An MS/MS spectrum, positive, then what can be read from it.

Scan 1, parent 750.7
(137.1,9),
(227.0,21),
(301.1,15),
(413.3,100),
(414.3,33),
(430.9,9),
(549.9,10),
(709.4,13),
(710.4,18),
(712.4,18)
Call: Tentative composition C51H92NO2+. Retention time: 10.2 min.

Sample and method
Source: Cyanobacteria
Instrument: maXis
Preparation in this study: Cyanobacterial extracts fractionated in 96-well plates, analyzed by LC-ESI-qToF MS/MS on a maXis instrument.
Method: LC-ESI-qToF MS/MS, maXis
Title: Cyanobacteria
